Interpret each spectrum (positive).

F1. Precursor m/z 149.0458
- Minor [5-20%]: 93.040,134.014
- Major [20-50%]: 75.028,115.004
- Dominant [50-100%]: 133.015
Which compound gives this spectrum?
Ion formula C6H5N4O+; adduct and structure open. This ion alone may not settle the call. Much of the strong signal is not assigned to this ion. Observed at 25 s.

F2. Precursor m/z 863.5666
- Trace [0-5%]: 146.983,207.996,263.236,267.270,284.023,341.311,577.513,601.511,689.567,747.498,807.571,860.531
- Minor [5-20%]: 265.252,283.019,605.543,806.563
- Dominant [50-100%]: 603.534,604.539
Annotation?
Fragment formulas: 603.534 C39H71O4+, 265.252 C18H33O+. Ion C45H84O13P+, likely [M+H]+ of C45H83O13P; structure open. (p = 0.80). Observed at 527 s.

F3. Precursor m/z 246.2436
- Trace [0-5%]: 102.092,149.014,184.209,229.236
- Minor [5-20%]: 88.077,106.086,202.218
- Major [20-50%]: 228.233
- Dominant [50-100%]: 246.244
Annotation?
Ion formula probably C14H32NO2+. A better scan would help confirm this. (p = 0.88). Observed at 302 s.
Ranked candidates for C14H28O2 [M+NH4]+: 27% Myristic acid, CCCCCCCCCCCCCC(=O)O | 73% something else

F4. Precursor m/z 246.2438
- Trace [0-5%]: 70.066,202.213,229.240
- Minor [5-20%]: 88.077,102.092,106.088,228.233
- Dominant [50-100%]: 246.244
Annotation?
Main product ions: 228.233 C14H30NO+, 70.066 C4H8N+. Ion formula C14H32NO2+; adduct and structure open. Observed at 304 s.

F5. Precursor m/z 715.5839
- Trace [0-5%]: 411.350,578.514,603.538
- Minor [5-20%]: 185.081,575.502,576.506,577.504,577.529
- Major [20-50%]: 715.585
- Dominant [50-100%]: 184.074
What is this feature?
Ranked ion formulas (unconfirmed): C40H79N2O8+ (score 0.32, explains 93%). Observed at 552 s.

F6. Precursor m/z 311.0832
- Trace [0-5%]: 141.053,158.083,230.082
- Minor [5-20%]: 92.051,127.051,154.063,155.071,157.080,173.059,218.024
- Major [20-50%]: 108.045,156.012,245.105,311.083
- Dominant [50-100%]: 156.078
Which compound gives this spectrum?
Fragments: 218.024 C6H8N3O4S+, 155.071 C8H11O3+. [M+H]+ of C12H14N4O4S, probably Sulfadimethoxine, COc1cc(NS(=O)(=O)c2ccc(N)cc2)nc(OC)n1. (p = 0.79). Observed at 259 s.
Ranked candidates for C12H14N4O4S [M+H]+: 79% Sulfadimethoxine, COc1cc(NS(=O)(=O)c2ccc(N)cc2)nc(OC)n1 | 9% sulphamoprine, COc1cc(OC)nc(NS(=O)(=O)c2ccc(N)cc2)n1 | 5% Sulfadoxine, COc1ncnc(NS(=O)(=O)c2ccc(N)cc2)c1OC | 7% something else

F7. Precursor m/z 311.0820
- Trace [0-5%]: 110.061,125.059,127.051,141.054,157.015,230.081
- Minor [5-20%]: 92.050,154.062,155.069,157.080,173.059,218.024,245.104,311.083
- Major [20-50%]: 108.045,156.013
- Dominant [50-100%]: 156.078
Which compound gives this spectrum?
Peaks explained: 245.104 C12H13N4O2+, 154.062 C6H8N3O2+, 108.045 C6H6NO+, 92.050 C6H6N+. [M+H]+ of C12H14N4O4S, probably Sulfadimethoxine, COc1cc(NS(=O)(=O)c2ccc(N)cc2)nc(OC)n1. (p = 0.79). Observed at 262 s.
Ranked candidates for C12H14N4O4S [M+H]+: 79% Sulfadimethoxine, COc1cc(NS(=O)(=O)c2ccc(N)cc2)nc(OC)n1 | 9% sulphamoprine, COc1cc(OC)nc(NS(=O)(=O)c2ccc(N)cc2)n1 | 5% Sulfadoxine, COc1ncnc(NS(=O)(=O)c2ccc(N)cc2)c1OC | 7% something else

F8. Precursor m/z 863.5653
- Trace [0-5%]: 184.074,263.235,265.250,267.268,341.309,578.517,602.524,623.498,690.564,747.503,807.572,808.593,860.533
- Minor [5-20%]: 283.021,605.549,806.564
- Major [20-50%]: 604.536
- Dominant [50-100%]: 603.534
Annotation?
Fragments: 603.534 C39H71O4+, 283.021 C8H12O9P+. Ion C45H84O13P+, likely [M+H]+ of C45H83O13P; structure open. (p = 0.80). Observed at 519 s.

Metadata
MS platform: maXis
Preparation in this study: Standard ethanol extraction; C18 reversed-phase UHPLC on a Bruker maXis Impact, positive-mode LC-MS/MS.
This injection: material: standard mix; method: C18 RP-UHPLC, positive mode, maXis Impact; extract: ethanol; run type: standard
Title: GFOP - Food - Plate10 complex condiments
Keywords: Global FoodOmics, GFOP, food, complex, condiment, metabolome
